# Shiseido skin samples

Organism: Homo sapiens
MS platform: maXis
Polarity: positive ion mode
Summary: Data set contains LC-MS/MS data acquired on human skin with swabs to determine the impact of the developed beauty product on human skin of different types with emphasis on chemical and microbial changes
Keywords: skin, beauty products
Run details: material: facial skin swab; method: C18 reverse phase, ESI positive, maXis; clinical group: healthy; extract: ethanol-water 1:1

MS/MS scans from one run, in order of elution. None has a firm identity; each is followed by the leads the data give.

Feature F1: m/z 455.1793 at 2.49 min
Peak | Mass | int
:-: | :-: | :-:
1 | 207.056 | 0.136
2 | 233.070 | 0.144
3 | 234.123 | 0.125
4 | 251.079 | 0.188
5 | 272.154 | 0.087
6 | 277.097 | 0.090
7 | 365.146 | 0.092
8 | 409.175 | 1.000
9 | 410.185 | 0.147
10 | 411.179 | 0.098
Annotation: Mass differences fit CH2O2 to 409.175. Tentative formulas, best first: C24H27N2O7+, score 0.47.

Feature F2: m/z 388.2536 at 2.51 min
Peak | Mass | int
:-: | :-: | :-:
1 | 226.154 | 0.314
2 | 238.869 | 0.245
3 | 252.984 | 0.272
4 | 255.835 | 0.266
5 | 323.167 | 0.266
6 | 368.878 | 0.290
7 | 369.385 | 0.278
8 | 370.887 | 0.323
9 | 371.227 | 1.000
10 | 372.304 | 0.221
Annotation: The ion is C16H38NO9+. This scan alone may not settle the call. Some main peaks are unassigned, so the spectrum may be mixed.

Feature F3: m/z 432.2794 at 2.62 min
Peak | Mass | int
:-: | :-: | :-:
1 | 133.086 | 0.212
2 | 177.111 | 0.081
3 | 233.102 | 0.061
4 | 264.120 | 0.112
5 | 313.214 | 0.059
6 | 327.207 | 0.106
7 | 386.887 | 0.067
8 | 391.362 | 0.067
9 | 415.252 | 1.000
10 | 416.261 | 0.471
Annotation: [M+NH4]+ of C18H38O10, probably Nonaethylene glycol, OCCOCCOCCOCCOCCOCCOCCOCCOCCO. This scan alone may not settle the call. Estimated probability 0.81.
Peaks: 133.086 C6H13O3+ (piece *CCOCCOCCO); 177.111 C8H17O4+ (piece *CCOCCOCCOCCO); 233.102 C10H17O6+; 415.252 C18H39O10+ (NH3 lost)
Possible structures for C18H38O10 [M+NH4]+ (probability): Nonaethylene glycol, OCCOCCOCCOCCOCCOCCOCCOCCOCCO, p=81%; something else, p=19%

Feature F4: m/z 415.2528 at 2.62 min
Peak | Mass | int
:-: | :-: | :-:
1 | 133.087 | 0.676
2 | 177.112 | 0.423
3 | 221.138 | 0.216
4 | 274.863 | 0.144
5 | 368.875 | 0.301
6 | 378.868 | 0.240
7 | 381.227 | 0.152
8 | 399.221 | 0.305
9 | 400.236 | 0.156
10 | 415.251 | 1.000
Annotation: [M+H]+ of C18H38O10; best candidate, uncertain: Nonaethylene glycol, OCCOCCOCCOCCOCCOCCOCCOCCOCCO. Some main peaks are unassigned, so the spectrum may be mixed.

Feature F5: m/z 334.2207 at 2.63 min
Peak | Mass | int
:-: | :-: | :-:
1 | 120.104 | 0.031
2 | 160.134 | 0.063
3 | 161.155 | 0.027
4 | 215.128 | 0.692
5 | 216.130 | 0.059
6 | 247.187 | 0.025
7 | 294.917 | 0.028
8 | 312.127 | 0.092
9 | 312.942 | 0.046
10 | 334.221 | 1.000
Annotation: Tentative formulas, best first: C16H32NO6+, score 0.19.

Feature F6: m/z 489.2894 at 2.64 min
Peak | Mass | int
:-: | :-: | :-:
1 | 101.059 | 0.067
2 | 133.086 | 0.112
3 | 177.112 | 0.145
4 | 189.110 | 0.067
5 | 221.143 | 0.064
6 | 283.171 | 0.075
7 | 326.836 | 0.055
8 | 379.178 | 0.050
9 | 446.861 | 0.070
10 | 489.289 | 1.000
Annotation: Tentative composition C21H45O12+. This scan alone may not settle the call.

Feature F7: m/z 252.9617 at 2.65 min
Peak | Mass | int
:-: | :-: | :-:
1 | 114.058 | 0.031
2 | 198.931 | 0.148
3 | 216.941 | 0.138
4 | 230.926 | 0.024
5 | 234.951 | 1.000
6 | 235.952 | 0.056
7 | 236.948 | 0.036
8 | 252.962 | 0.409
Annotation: Reads as inorganic or metal-containing ion. Estimated probability 0.80.

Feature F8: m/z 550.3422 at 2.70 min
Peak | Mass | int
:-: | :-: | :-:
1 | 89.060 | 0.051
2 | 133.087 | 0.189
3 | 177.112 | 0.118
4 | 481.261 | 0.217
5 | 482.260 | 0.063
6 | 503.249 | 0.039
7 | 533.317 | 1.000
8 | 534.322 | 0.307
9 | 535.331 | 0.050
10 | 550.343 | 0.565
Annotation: Ion C23H52NO13+, likely [M+NH4]+ of C23H48O13; structure open. Estimated probability 0.87.
Peaks: 89.060 C4H9O2+; 133.087 C6H13O3+; 177.112 C8H17O4+; 533.317 C23H49O13+ (NH3 lost); 550.343 C23H52NO13+ (precursor)
Possible structures for C23H48O13 [M+NH4]+ (probability): OCCOCCOCCOCCOCCOCC(O)COCCOCCOCCOCCOCCO (in silico), p=9%; OCCOCCOCCOCCOCCOCCOCC(O)COCCOCCOCCOCCO (in silico), p=4%; something else, p=87%

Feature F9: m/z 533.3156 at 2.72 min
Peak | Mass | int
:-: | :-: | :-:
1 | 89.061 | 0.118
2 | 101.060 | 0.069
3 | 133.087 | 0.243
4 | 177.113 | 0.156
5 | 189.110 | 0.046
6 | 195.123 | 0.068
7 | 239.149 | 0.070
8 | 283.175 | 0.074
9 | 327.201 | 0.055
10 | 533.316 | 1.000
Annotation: Ion C23H49O13+, likely [M+H]+ of C23H48O13; structure open. This scan alone may not settle the call. Estimated probability 0.75.
Peaks: 89.061 C4H9O2+; 101.060 C5H9O2+; 133.087 C6H13O3+; 177.113 C8H17O4+; 189.110 C9H17O4+; 195.123 C8H19O5+; 239.149 C10H23O6+; 283.175 C12H27O7+; 327.201 C14H31O8+; 533.316 C23H49O13+ (precursor)

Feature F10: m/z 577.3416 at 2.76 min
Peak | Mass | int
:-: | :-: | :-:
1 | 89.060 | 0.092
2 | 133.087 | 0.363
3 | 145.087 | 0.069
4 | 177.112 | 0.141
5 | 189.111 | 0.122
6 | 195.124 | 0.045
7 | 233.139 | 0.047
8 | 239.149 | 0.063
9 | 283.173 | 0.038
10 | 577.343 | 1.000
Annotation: Ion C25H53O14+, likely [M+H]+ of C25H52O14; structure open. Estimated probability 0.79.
Peaks: 89.060 C4H9O2+; 133.087 C6H13O3+; 145.087 C7H13O3+; 177.112 C8H17O4+; 189.111 C9H17O4+; 195.124 C8H19O5+; 233.139 C11H21O5+; 239.149 C10H23O6+; 283.173 C12H27O7+; 577.343 C25H53O14+ (precursor)

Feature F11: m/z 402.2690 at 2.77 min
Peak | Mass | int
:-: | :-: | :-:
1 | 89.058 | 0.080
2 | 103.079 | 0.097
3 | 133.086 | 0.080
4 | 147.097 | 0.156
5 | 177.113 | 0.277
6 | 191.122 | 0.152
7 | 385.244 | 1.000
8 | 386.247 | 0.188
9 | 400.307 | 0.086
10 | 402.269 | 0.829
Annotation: Ion C17H40NO9+, likely [M+NH4]+ of C17H36O9; structure open. This scan alone may not settle the call. Estimated probability 0.92.
Peaks: 89.058 C4H9O2+; 133.086 C6H13O3+; 177.113 C8H17O4+; 385.244 C17H37O9+ (NH3 lost); 402.269 C17H40NO9+ (precursor)
Possible structures for C17H36O9 [M+NH4]+ (probability): COCCOCCOCCOCCOCCOCCOCCOCCO, p=47%; something else, p=53%

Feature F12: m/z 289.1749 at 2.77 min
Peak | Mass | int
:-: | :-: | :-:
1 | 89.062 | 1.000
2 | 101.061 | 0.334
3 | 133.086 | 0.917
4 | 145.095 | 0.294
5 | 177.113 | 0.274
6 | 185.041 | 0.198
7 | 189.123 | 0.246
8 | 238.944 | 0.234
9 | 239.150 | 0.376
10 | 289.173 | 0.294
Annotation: Unknown.

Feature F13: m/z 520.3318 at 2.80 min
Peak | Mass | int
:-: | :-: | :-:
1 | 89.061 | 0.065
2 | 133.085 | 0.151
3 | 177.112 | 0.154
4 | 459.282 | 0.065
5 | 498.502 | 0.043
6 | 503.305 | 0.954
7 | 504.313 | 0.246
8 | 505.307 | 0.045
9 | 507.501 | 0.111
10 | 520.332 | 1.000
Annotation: [M+NH4]+ of C22H46O12, probably undecaethylene glycol, OCCOCCOCCOCCOCCOCCOCCOCCOCCOCCOCCO. Class: Organooxygen compounds. Estimated probability 0.83.
Peaks: 89.061 C4H9O2+ (piece *CCOCCO); 133.085 C6H13O3+ (piece *CCOCCOCCO); 177.112 C8H17O4+ (piece *CCOCCOCCOCCO); 459.282 C20H43O11+ (piece *OCCOCCOCCOCCOCCOCCOCCOCCOCCOCCO); 503.305 C22H47O12+ (NH3 lost); 520.332 C22H50NO12+ (precursor)
Possible structures for C22H46O12 [M+NH4]+ (probability): undecaethylene glycol, OCCOCCOCCOCCOCCOCCOCCOCCOCCOCCOCCO, p=83%; something else, p=17%

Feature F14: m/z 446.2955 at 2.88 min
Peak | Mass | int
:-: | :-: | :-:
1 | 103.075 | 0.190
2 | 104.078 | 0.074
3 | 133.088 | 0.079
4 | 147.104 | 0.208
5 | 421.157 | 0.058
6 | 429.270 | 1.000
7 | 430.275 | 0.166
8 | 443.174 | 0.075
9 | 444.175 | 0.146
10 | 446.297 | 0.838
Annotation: The ion is C19H44NO10+. This scan alone may not settle the call. Estimated probability 0.95.
Peaks: 103.075 C5H11O2+; 133.088 C6H13O3+; 429.270 C19H41O10+ (NH3 lost); 446.297 C19H44NO10+ (precursor)

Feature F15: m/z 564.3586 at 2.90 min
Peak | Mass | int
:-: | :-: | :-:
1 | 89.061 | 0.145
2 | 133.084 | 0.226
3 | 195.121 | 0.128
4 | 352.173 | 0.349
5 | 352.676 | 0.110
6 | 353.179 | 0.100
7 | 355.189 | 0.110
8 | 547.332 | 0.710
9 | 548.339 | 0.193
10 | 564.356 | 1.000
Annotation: The ion is C24H54NO13+. This scan alone may not settle the call.

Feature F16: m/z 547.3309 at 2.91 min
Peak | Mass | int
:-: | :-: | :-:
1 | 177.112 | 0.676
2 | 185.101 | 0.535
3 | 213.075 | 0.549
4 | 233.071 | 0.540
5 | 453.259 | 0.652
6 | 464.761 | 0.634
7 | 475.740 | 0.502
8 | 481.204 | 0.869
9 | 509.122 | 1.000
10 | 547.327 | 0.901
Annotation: Tentative composition C24H51O13+. This scan alone may not settle the call. Some main peaks are unassigned, so the spectrum may be mixed.

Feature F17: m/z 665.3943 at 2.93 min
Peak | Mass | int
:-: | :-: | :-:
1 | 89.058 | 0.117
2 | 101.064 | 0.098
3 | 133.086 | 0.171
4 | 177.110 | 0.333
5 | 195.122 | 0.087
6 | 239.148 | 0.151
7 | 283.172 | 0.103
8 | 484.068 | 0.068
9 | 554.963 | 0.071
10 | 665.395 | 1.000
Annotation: Tentative composition C29H61O16+. Another ion of the same compound would help confirm this.

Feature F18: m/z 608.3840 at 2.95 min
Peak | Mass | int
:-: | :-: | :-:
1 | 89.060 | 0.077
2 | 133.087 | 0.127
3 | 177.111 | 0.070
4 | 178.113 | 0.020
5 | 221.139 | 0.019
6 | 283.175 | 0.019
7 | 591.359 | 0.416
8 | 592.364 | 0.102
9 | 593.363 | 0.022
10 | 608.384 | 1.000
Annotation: [M+NH4]+ of C26H54O14, probably HO-PEG13-OH, OCCOCCOCCOCCOCCOCCOCCOCCOCCOCCOCCOCCOCCO. Estimated probability 0.83.
Peaks: 89.060 C4H9O2+ (piece *CCOCCO); 133.087 C6H13O3+ (piece *CCOCCOCCO); 177.111 C8H17O4+ (piece *CCOCCOCCOCCO); 221.139 C10H21O5+ (piece *CCOCCOCCOCCOCCO); 283.175 C12H27O7+ (piece *OCCOCCOCCOCCOCCOCCO); 591.359 C26H55O14+ (NH3 lost); 608.384 C26H58NO14+ (precursor)
Possible structures for C26H54O14 [M+NH4]+ (probability): HO-PEG13-OH, OCCOCCOCCOCCOCCOCCOCCOCCOCCOCCOCCOCCOCCO, p=83%; something else, p=17%

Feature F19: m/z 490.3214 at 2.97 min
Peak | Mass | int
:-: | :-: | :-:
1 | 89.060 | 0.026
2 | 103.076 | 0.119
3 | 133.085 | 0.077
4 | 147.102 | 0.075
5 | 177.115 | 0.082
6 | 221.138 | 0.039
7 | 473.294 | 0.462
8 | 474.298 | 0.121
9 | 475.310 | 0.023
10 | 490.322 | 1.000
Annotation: [M+NH4]+ of C21H44O11; best candidate, uncertain: COCCOCCOCCOCCOCCOCCOCCOCCOCCOCCO. Estimated probability 0.63.
Peaks: 89.060 C4H9O2+; 103.076 C5H11O2+; 133.085 C6H13O3+; 147.102 C7H15O3+; 221.138 C10H21O5+; 473.294 C21H45O11+ (NH3 lost); 490.322 C21H48NO11+ (precursor)
Possible structures for C21H44O11 [M+NH4]+ (probability): COCCOCCOCCOCCOCCOCCOCCOCCOCCOCCO, p=63%; something else, p=37%

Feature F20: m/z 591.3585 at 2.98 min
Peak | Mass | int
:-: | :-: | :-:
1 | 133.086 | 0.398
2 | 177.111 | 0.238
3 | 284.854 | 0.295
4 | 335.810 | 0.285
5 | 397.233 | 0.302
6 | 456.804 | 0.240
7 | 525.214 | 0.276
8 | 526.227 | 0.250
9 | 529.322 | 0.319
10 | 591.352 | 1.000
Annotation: [M+H]+ of C26H54O14; a weak lead is HO-PEG13-OH, OCCOCCOCCOCCOCCOCCOCCOCCOCCOCCOCCOCCOCCO or something close to it. Some main peaks are unassigned, so the spectrum may be mixed.

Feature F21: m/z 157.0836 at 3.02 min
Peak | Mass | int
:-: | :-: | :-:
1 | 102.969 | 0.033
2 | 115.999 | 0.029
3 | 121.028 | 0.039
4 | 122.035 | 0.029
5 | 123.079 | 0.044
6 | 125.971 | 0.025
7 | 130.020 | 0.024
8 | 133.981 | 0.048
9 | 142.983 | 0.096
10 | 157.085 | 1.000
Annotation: Reads as inorganic or metal-containing ion. This scan alone may not settle the call. Estimated probability 0.66.

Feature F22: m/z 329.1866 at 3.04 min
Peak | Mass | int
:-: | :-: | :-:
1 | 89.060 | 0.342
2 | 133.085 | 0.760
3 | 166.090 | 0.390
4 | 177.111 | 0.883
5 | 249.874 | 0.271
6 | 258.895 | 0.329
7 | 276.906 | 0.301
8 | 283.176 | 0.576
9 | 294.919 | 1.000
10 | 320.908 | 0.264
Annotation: Tentative composition C19H25N2O3+. This scan alone may not settle the call. Some main peaks are unassigned, so the spectrum may be mixed.

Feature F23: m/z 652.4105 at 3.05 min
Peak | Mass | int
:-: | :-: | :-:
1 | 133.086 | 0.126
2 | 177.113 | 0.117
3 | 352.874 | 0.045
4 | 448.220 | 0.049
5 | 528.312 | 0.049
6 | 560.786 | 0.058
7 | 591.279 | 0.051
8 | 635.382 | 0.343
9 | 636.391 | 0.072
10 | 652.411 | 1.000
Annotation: The ion is C28H62NO15+. This scan alone may not settle the call.

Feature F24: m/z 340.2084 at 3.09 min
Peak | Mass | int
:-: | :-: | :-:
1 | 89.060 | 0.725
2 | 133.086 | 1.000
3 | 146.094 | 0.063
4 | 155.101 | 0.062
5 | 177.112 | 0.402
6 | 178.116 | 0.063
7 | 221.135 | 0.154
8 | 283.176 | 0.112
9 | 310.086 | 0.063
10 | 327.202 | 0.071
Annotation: Fragments with one fitting formula: 89.060 C4H9O2+. Possible markers: 89.060 (polyethylene glycol unit). Tentative formulas, best first: C18H30NO5+, score 0.10.

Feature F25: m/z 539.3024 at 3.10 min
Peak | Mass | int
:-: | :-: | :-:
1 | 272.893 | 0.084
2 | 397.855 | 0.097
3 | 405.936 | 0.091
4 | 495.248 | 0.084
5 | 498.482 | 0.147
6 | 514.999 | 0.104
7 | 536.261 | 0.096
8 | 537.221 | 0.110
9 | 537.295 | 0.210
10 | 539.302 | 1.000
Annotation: The ion is C23H48NaO12+. Another ion of the same compound would help confirm this.

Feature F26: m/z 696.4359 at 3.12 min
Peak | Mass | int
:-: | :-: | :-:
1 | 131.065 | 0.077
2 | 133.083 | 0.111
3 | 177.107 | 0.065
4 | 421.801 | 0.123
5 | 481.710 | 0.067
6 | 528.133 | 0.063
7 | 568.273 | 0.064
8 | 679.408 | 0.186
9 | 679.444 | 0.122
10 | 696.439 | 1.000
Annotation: Tentative composition C30H66NO16+. This scan alone may not settle the call.

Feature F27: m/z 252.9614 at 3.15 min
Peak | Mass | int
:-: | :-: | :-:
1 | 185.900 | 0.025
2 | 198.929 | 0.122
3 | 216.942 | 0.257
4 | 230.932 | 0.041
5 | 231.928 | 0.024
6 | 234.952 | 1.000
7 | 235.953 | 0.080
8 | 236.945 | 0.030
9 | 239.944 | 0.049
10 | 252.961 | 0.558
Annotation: Reads as inorganic or metal-containing ion. Estimated probability 0.80.

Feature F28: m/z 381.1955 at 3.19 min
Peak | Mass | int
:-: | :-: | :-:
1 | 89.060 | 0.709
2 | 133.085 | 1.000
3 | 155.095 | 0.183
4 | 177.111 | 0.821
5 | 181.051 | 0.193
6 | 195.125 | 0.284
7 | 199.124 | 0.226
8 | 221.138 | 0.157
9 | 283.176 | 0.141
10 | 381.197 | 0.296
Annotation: Tentative composition C20H29O7+. This spectrum alone may not be enough to confirm it. Estimated probability 0.54.
Peaks: 89.060 C4H9O2+; 133.085 C6H13O3+; 177.111 C8H17O4+; 181.051 C9H9O4+; 195.125 C8H19O5+; 221.138 C10H21O5+

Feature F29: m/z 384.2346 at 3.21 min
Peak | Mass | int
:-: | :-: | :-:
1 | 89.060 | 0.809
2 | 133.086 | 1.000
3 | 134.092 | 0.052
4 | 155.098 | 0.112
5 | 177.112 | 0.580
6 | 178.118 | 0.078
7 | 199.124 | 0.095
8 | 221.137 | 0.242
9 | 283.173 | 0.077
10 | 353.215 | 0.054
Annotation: Ion C18H35NNaO6+, likely [M+Na]+ of C18H35NO6; structure open. Another ion of the same compound would help confirm this. Estimated probability 0.72.
Peaks: 89.060 C4H9O2+; 133.086 C6H13O3+; 177.112 C8H17O4+; 221.137 C10H21O5+

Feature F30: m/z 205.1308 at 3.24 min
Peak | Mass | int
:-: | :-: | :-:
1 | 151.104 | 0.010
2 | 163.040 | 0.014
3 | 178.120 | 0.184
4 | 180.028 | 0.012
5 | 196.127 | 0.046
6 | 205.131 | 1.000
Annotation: The ion is C10H18N2NaO+. This scan alone may not settle the call. Estimated probability 0.92.
Peaks: 178.120 C9H17NNaO+ (HCN lost); 205.131 C10H18N2NaO+ (precursor)
